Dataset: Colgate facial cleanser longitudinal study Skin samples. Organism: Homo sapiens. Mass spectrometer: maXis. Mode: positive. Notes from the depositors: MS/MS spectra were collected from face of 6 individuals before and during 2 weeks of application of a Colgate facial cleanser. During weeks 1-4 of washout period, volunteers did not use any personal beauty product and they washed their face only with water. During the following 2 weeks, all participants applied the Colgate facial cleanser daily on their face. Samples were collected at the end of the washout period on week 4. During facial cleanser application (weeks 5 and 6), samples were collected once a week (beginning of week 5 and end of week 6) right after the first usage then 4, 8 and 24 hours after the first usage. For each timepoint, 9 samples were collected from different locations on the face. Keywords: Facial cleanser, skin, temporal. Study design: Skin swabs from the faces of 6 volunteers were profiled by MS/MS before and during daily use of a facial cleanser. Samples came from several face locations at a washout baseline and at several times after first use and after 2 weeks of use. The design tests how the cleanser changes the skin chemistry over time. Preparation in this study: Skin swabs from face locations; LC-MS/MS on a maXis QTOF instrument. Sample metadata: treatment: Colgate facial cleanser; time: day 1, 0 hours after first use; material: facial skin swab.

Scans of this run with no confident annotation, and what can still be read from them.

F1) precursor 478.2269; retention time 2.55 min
Peak: 87.0415, Intensity: 64
Peak: 107.0515, Intensity: 43
Peak: 115.0360, Intensity: 100
Peak: 133.0479, Intensity: 67 <C5H9O4+>
Peak: 137.0578, Intensity: 44
Peak: 150.0747, Intensity: 78 <C5H12NO4+>
Peak: 173.0573, Intensity: 35
Peak: 191.1085, Intensity: 81
Peak: 206.0718, Intensity: 36
Peak: 237.1570, Intensity: 57
Peak: 250.0758, Intensity: 50
Peak: 251.1279, Intensity: 46 <C14H19O4+>
Peak: 259.0752, Intensity: 53 <C18H11O2+>
Peak: 263.1198, Intensity: 40
Peak: 267.1598, Intensity: 40 <C15H23O4+>
Peak: 275.1311, Intensity: 41
Peak: 295.1029, Intensity: 61 <C11H19O9+>
Peak: 315.1219, Intensity: 58 <C18H19O5+>
Peak: 367.1136, Intensity: 50
Peak: 385.1175, Intensity: 50
Peak: 476.2186, Intensity: 37
Peak: 478.2288, Intensity: 47 <C21H36NO11+ precursor>
ID: Tentative composition C21H36NO11+. Confidence 0.83.

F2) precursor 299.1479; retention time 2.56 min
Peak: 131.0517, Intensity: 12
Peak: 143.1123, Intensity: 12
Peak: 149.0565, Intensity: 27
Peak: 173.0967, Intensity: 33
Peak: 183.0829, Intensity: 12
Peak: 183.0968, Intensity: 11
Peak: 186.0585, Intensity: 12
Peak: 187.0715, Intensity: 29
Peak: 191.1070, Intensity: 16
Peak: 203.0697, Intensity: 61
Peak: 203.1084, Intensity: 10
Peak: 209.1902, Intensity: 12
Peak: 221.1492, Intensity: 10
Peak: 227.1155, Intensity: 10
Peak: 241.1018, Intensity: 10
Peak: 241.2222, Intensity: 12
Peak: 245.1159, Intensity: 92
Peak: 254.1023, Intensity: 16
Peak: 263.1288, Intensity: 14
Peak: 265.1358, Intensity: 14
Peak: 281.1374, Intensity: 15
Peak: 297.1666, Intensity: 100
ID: Tentative composition C15H23O6+. This scan alone may not settle the call.

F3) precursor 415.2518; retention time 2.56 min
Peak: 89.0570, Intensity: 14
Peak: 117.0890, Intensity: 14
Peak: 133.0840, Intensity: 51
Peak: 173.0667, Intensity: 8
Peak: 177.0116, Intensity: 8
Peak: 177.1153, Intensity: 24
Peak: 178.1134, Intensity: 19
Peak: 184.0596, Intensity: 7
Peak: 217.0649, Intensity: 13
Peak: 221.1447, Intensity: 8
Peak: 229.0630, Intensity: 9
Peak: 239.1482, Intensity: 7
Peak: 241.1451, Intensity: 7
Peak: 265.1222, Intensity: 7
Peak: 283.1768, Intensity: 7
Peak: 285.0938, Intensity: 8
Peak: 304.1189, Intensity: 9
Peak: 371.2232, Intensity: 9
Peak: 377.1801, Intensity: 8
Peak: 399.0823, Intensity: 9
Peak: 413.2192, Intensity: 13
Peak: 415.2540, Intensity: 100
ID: The ion is C18H39O10+. Some main peaks are unassigned, so the spectrum may be mixed.

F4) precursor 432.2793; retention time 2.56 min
Peak: 76.0418, Intensity: 13
Peak: 87.0458, Intensity: 8
Peak: 133.0809, Intensity: 25
Peak: 150.0797, Intensity: 9
Peak: 173.0939, Intensity: 18
Peak: 177.1068, Intensity: 25
Peak: 179.0413, Intensity: 8
Peak: 180.0547, Intensity: 8
Peak: 195.1229, Intensity: 11 <C8H19O5+>
Peak: 243.1388, Intensity: 12
Peak: 247.0874, Intensity: 8
Peak: 249.0384, Intensity: 9
Peak: 252.1342, Intensity: 14
Peak: 273.0484, Intensity: 8
Peak: 305.0900, Intensity: 8
Peak: 313.0930, Intensity: 11
Peak: 371.2262, Intensity: 14 <C16H35O9+ (C2H7NO lost)>
Peak: 415.2525, Intensity: 100 <C18H39O10+ (NH3 lost)>
Peak: 416.2488, Intensity: 14 <C17H38NO10+ (CH4 lost)>
Peak: 417.2510, Intensity: 13
Peak: 430.1399, Intensity: 10
Peak: 432.2771, Intensity: 58 <C18H42NO10+ precursor>
ID: Tentative composition C18H42NO10+. Another ion of the same compound would help confirm this. Confidence 0.79.

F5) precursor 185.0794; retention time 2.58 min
Peak: 96.0531, Intensity: 4
Peak: 125.0537, Intensity: 4
Peak: 127.0338, Intensity: 5
Peak: 139.0396, Intensity: 4 <C7H7O3+ (C2H6O lost)>
Peak: 143.9317, Intensity: 3
Peak: 143.9601, Intensity: 4
Peak: 153.0566, Intensity: 19
Peak: 154.0562, Intensity: 4
Peak: 155.0734, Intensity: 4
Peak: 156.0704, Intensity: 3
Peak: 163.1189, Intensity: 5
Peak: 166.1006, Intensity: 4
Peak: 167.1068, Intensity: 8
Peak: 170.0572, Intensity: 44
Peak: 183.0623, Intensity: 3
Peak: 185.0793, Intensity: 100 <C9H13O4+ precursor>
ID: Ion C9H13O4+, likely [M+H]+ of C9H12O4; structure open. This scan alone may not settle the call. Confidence 0.91.
Candidates for C9H12O4 [M+H]+, with the chance of each: ubiquinol-0, COc1c(O)cc(C)c(O)c1OC: 16% | 2,3,5-trimethoxyphenol, COc1cc(O)c(OC)c(OC)c1: 7% | 2,4,5-trimethoxyphenol, COc1cc(OC)c(OC)cc1O: 4% | 3,4,5-Trimethoxyphenol, COc1cc(O)cc(OC)c1OC: 3% | not listed: 70%

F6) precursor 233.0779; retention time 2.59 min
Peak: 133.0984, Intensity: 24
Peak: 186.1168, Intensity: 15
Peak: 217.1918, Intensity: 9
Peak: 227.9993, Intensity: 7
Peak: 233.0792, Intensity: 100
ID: Ion C11H14NaO4+, likely [M+Na]+ of C11H14O4; structure open.

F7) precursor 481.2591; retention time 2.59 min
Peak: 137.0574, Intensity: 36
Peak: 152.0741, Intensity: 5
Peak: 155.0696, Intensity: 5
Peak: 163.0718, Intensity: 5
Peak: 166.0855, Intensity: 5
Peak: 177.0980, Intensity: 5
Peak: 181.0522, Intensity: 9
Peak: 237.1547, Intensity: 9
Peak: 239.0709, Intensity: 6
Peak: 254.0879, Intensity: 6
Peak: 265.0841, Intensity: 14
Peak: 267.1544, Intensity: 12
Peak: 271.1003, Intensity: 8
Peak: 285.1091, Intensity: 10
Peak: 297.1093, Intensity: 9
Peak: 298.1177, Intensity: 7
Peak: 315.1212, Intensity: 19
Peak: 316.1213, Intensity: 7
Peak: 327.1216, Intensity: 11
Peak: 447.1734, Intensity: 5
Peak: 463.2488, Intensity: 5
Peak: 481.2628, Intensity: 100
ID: Tentative composition C20H42NaO11+. Another ion of the same compound would help confirm this.

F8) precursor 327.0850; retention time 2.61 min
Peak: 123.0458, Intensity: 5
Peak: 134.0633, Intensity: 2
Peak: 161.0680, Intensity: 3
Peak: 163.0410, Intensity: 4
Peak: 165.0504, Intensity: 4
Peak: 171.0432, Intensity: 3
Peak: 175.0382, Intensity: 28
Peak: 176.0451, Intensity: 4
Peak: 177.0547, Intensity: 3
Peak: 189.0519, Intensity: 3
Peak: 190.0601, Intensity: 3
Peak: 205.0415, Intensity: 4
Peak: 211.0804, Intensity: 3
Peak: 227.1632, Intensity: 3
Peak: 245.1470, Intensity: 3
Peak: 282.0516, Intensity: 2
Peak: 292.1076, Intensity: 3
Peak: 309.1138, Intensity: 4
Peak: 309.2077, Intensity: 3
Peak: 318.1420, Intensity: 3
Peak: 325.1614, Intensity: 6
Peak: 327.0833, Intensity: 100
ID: Tentative composition C18H15O6+.

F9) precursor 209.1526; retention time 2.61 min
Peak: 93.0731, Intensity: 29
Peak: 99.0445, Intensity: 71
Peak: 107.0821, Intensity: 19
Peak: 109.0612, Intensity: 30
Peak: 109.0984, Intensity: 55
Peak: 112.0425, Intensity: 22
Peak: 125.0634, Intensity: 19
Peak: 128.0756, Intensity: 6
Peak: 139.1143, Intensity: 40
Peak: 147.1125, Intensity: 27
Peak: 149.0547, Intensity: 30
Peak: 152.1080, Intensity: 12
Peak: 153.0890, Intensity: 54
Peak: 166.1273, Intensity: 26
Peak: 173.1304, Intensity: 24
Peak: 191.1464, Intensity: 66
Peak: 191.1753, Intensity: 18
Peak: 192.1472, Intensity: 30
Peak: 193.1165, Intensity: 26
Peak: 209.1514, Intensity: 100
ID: The ion is C13H21O2+. Some main peaks are unassigned, so the spectrum may be mixed.

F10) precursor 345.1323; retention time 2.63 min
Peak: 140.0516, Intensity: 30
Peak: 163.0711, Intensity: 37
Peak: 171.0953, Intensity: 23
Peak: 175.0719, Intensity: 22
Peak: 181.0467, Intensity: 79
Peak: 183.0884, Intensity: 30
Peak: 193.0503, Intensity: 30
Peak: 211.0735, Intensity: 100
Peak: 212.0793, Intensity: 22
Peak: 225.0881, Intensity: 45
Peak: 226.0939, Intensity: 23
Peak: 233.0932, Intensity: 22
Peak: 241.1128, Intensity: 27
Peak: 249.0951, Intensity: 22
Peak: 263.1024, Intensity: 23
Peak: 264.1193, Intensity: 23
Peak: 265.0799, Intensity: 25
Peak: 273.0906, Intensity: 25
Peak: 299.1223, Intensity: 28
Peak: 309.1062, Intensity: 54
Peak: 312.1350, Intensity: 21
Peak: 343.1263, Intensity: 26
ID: The ion is C19H21O6+. This scan alone may not settle the call. Some main peaks are unassigned, so the spectrum may be mixed.

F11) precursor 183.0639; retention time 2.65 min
Peak: 95.0434, Intensity: 7
Peak: 97.9684, Intensity: 7
Peak: 123.0440, Intensity: 31 <C7H7O2+ (C2H4O2 lost)>
Peak: 123.0796, Intensity: 6
Peak: 131.9734, Intensity: 8
Peak: 139.1117, Intensity: 6
Peak: 140.8893, Intensity: 4
Peak: 141.9620, Intensity: 6
Peak: 155.0694, Intensity: 41 <C8H11O3+ (CO lost)>
Peak: 157.1562, Intensity: 2
Peak: 159.9628, Intensity: 8
Peak: 165.0900, Intensity: 5
Peak: 169.0469, Intensity: 7
Peak: 170.0558, Intensity: 12
Peak: 172.0648, Intensity: 4
Peak: 177.9874, Intensity: 8
Peak: 183.0641, Intensity: 100 <C9H11O4+ precursor>
ID: Ion C9H11O4+, likely [M+H]+ of C9H10O4; structure open. Confidence 0.88.
Candidates for C9H10O4 [M+H]+, with the chance of each: Syringaldehyde, COc1cc(C=O)cc(OC)c1O: 22% | COC1=C(OC)C2OC2(C=O)C=C1: 6% | not listed: 72%

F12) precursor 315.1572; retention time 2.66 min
Peak: 95.0845, Intensity: 11 <C7H11+>
Peak: 105.0303, Intensity: 16
Peak: 143.0840, Intensity: 11 <C11H11+>
Peak: 149.0647, Intensity: 14
Peak: 157.1313, Intensity: 10
Peak: 181.1311, Intensity: 11
Peak: 185.1262, Intensity: 22
Peak: 197.1218, Intensity: 10
Peak: 210.1131, Intensity: 10
Peak: 211.0754, Intensity: 43 <C14H11O2+>
Peak: 212.0739, Intensity: 11
Peak: 223.0745, Intensity: 10
Peak: 224.1164, Intensity: 10
Peak: 225.0921, Intensity: 21 <C15H13O2+ (C4H10O2 lost)>
Peak: 237.0919, Intensity: 65 <C16H13O2+ (C3H10O2 lost)>
Peak: 241.0806, Intensity: 11
Peak: 251.1558, Intensity: 12
Peak: 279.1377, Intensity: 100 <C19H19O2+ (2 H2O lost)>
Peak: 280.1409, Intensity: 12
Peak: 296.1344, Intensity: 15
Peak: 297.1555, Intensity: 29
Peak: 313.0873, Intensity: 10
ID: Ion C19H23O4+, likely [M+H]+ of C19H22O4; structure open. Confidence 0.80.

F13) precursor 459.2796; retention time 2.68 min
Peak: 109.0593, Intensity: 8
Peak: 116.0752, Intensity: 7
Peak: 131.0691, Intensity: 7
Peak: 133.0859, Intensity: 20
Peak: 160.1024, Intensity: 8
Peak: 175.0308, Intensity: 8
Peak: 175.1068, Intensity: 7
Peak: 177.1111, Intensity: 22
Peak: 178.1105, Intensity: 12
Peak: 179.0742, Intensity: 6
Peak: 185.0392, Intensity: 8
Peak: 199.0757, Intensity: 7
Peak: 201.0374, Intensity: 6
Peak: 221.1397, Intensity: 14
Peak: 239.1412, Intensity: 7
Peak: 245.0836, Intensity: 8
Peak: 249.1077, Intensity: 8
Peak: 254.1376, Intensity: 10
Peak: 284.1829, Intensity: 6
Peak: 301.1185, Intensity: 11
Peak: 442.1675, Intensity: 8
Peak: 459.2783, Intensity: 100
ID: The ion is C20H43O11+. This scan alone may not settle the call.

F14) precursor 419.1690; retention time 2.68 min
Peak: 122.0973, Intensity: 9
Peak: 167.0695, Intensity: 25 <C9H11O3+>
Peak: 173.0605, Intensity: 34 <C11H9O2+>
Peak: 181.0508, Intensity: 9
Peak: 187.0712, Intensity: 11
Peak: 190.0620, Intensity: 18
Peak: 204.0782, Intensity: 13
Peak: 205.0844, Intensity: 100 <C12H13O3+>
Peak: 206.0856, Intensity: 14
Peak: 207.1057, Intensity: 11
Peak: 217.0818, Intensity: 17
Peak: 235.0951, Intensity: 11 <C13H15O4+>
Peak: 236.0986, Intensity: 14
Peak: 249.1090, Intensity: 67
Peak: 250.1167, Intensity: 29
Peak: 265.0725, Intensity: 9
Peak: 265.1008, Intensity: 22
Peak: 268.0417, Intensity: 10
Peak: 291.0998, Intensity: 9 <C19H15O3+>
Peak: 324.1398, Intensity: 9
Peak: 384.1420, Intensity: 9
Peak: 401.1576, Intensity: 13 <C22H25O7+ (H2O lost)>
ID: [M+H]+ of C22H26O8; best candidate, uncertain: syringaresinol, COc1cc(C2OCC3C(c4cc(OC)c(O)c(OC)c4)OCC23)cc(OC)c1O. Confidence 0.57.
Candidates for C22H26O8 [M+H]+, with the chance of each: syringaresinol, COc1cc(C2OCC3C(c4cc(OC)c(O)c(OC)c4)OCC23)cc(OC)c1O: 57% | not listed: 43%

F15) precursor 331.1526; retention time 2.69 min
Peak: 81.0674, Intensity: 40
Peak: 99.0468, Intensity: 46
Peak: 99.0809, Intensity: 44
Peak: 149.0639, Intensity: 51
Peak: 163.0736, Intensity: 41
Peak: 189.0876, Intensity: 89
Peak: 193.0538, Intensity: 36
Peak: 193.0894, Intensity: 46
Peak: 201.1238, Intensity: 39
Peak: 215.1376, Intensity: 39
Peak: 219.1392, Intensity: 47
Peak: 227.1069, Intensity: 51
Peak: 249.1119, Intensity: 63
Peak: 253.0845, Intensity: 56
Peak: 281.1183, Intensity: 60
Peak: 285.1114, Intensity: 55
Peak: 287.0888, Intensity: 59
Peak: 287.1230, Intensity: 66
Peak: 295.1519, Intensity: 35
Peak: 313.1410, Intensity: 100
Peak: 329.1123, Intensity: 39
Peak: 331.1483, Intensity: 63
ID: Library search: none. Formula: undetermined. Losses from the precursor: H2O to 313.1410, C2H6O to 285.1114. By mass alone: 99.0809 C6H11O+.

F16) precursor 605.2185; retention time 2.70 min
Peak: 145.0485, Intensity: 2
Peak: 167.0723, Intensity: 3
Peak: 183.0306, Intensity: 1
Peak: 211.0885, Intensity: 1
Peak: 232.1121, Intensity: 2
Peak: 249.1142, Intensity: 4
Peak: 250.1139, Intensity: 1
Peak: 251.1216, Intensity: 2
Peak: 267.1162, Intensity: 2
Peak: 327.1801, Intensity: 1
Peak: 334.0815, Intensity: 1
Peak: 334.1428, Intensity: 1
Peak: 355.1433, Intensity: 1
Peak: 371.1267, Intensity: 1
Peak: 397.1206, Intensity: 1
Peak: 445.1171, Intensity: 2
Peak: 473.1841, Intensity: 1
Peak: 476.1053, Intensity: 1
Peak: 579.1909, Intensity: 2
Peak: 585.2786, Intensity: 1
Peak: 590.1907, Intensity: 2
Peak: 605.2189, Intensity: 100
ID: Tentative composition C28H38NaO13+. This scan alone may not settle the call.

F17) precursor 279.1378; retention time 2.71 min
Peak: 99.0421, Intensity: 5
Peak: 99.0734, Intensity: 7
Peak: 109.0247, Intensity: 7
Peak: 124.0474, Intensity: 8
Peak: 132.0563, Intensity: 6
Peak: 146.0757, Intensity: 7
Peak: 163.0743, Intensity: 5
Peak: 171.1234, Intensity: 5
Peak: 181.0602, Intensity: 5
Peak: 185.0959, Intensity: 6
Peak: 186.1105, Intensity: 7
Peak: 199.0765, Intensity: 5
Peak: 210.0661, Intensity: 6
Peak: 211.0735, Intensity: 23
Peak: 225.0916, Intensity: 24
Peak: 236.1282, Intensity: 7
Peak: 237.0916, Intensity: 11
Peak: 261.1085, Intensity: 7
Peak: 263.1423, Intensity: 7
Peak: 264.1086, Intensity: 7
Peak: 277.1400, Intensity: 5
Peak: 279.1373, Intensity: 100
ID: Tentative composition C19H19O2+.

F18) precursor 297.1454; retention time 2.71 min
Peak: 108.0563, Intensity: 9
Peak: 131.0478, Intensity: 12 <C9H7O+>
Peak: 149.1299, Intensity: 8
Peak: 150.0707, Intensity: 8
Peak: 161.0964, Intensity: 8 <C11H13O+>
Peak: 167.0820, Intensity: 7
Peak: 168.0705, Intensity: 8
Peak: 199.0748, Intensity: 27 <C13H11O2+ (C6H10O lost)>
Peak: 210.0577, Intensity: 7
Peak: 211.0732, Intensity: 40 <C14H11O2+ (C5H10O lost)>
Peak: 212.0722, Intensity: 11
Peak: 213.1014, Intensity: 8
Peak: 225.0895, Intensity: 16 <C15H13O2+ (C4H8O lost)>
Peak: 236.0758, Intensity: 8
Peak: 237.0889, Intensity: 9 <C16H13O2+ (C3H8O lost)>
Peak: 237.1052, Intensity: 11
Peak: 237.2270, Intensity: 8
Peak: 251.0598, Intensity: 9
Peak: 257.2396, Intensity: 12
Peak: 279.1365, Intensity: 100 <C19H19O2+ (H2O lost)>
Peak: 280.1460, Intensity: 12
Peak: 295.1274, Intensity: 29
ID: Tentative composition C19H21O3+. This scan alone may not settle the call. Confidence 0.72.
Candidates for C19H20O3 [M+H]+, with the chance of each: Cryptotanshinone, CC1COC2=C1C(=O)C(=O)c1c2ccc2c1CCCC2(C)C: 15% | CC1CC2=C(O1)c1ccc3c(c1C(=O)C2=O)CCCC3(C)C: 4% | COc1ccc2c(OC)c3c4c(c2c1)CCCC4(C)C(=O)C3: 3% | not listed: 78%

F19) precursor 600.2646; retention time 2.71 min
Peak: 148.0558, Intensity: 6
Peak: 168.0679, Intensity: 6
Peak: 181.0508, Intensity: 11
Peak: 188.1032, Intensity: 5
Peak: 241.9289, Intensity: 5
Peak: 249.1119, Intensity: 100 <C14H17O4+>
Peak: 250.1174, Intensity: 11
Peak: 261.1104, Intensity: 5 <C15H17O4+>
Peak: 267.1176, Intensity: 36 <C21H15+>
Peak: 268.1225, Intensity: 5
Peak: 281.1378, Intensity: 5 <C15H21O5+>
Peak: 283.1554, Intensity: 6
Peak: 340.1482, Intensity: 5
Peak: 349.2310, Intensity: 5
Peak: 431.1649, Intensity: 5
Peak: 435.1590, Intensity: 5
Peak: 437.1794, Intensity: 5 <C22H29O9+>
Peak: 444.1072, Intensity: 5
Peak: 445.1686, Intensity: 7 <C20H29O11+>
Peak: 496.1514, Intensity: 5
Peak: 598.3643, Intensity: 5
Peak: 600.2597, Intensity: 5 <C28H42NO13+ precursor>
ID: Likely Lyoniresinol 9'-glucoside, COc1cc(C2c3c(cc(OC)c(O)c3OC)CC(CO)C2COC2OC(CO)C(O)C(O)C2O)cc(OC)c1O or a close isomer (C28H38O13, [M+NH4]+). Confidence 0.77.
Candidates for C28H38O13 [M+NH4]+, with the chance of each: Lyoniresinol 9'-glucoside, COc1cc(C2c3c(cc(OC)c(O)c3OC)CC(CO)C2COC2OC(CO)C(O)C(O)C2O)cc(OC)c1O: 77% | Lyoniresinol 9-glucoside, COc1cc(C2c3c(cc(OC)c(O)c3OC)CC(COC3OC(CO)C(O)C(O)C3O)C2CO)cc(OC)c1O: 5% | not listed: 18%

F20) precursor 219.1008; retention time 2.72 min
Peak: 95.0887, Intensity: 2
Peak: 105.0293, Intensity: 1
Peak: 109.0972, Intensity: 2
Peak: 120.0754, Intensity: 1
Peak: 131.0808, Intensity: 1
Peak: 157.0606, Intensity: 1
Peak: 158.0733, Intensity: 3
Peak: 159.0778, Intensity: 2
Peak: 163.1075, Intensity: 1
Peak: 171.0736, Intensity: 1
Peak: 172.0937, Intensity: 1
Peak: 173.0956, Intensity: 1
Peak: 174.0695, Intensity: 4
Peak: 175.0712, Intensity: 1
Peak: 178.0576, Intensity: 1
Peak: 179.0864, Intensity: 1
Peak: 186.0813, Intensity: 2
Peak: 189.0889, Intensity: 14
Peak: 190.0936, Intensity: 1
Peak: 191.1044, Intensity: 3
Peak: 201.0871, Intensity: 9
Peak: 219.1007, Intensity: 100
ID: The ion is C13H15O3+. This scan alone may not settle the call.

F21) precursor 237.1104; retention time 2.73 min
Peak: 99.0396, Intensity: 11
Peak: 107.0832, Intensity: 11
Peak: 141.0681, Intensity: 6 <C11H9+ (C2H8O4 lost)>
Peak: 159.0391, Intensity: 15
Peak: 163.0760, Intensity: 9 <C10H11O2+ (C3H6O2 lost)>
Peak: 174.0696, Intensity: 11
Peak: 189.0921, Intensity: 15
Peak: 201.0916, Intensity: 12 <C13H13O2+ (2 H2O lost)>
Peak: 201.1479, Intensity: 9
Peak: 218.1231, Intensity: 9
Peak: 219.1023, Intensity: 100 <C13H15O3+ (H2O lost)>
Peak: 220.0630, Intensity: 6
Peak: 220.1024, Intensity: 13
Peak: 237.1101, Intensity: 26 <C13H17O4+ precursor>
ID: Ion C13H17O4+, likely [M+H]+ of C13H16O4; structure open. This scan alone may not settle the call. Confidence 0.92.
Candidates for C13H16O4 [M+H]+, with the chance of each: COc1cc(C2OCC3COCC32)ccc1O: 31% | COc1cc(C23COCC2COC3)ccc1O: 13% | not listed: 56%

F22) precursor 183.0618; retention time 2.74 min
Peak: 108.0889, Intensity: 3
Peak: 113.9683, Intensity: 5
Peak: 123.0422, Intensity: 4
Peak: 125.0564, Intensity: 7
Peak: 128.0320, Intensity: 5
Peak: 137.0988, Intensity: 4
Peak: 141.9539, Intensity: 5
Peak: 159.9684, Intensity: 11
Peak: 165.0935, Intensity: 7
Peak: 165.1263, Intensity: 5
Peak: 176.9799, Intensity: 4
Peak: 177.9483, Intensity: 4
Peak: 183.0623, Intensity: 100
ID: Reads as inorganic or metal-containing ion. This scan alone may not settle the call. Confidence 0.77.
